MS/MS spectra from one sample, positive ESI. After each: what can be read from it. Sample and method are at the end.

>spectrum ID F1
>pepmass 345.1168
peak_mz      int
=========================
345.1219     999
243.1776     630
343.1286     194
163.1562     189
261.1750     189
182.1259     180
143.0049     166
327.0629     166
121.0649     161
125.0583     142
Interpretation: Low-mass fragments fit 163.1562 C6H19N4O+. Observed at 106 s.

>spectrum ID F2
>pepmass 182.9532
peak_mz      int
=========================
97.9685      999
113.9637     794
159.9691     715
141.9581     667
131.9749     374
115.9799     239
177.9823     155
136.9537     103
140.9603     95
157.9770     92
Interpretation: Likely inorganic or metal-containing ion. Confidence 0.80. Observed at 900 s.

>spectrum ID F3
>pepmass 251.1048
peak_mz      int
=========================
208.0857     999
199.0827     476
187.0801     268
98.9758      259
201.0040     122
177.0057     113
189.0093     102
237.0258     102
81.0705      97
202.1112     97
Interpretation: Low-mass fragments fit 81.0705 C6H9+. Observed at 261 s.

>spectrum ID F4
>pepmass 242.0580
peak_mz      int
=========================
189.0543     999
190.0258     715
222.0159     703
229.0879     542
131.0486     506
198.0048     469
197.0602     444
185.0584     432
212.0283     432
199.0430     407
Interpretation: No annotation. Observed at 293 s.

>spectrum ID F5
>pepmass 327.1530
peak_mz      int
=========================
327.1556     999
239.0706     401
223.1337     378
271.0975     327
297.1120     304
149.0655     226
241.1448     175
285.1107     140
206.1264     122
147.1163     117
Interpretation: Not annotated. Observed at 177 s.

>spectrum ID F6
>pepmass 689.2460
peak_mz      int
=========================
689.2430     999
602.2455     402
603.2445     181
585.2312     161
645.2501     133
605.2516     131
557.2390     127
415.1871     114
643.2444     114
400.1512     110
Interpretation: Precursor loses CH2O2 to 643.2444, C3H2O3 to 603.2445. Ranked ion formulas (unconfirmed): C38H38N2NaO9+ (score 0.43, explains 96%). Observed at 472 s.

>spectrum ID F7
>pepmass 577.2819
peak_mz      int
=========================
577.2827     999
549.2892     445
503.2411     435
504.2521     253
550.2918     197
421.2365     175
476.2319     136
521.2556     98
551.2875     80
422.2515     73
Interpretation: Precursor loses CO to 549.2892. Observed at 694 s.

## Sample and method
Organism or sample type: Citrus sinensis
Acquired on: maXis 4G
Preparation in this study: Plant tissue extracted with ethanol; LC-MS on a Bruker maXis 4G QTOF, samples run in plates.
This injection: hlb disease rating: 2; health: Survivor; genotype: rootstock: Sour Orange; material: Leaf; strain: Parson Brown
Project: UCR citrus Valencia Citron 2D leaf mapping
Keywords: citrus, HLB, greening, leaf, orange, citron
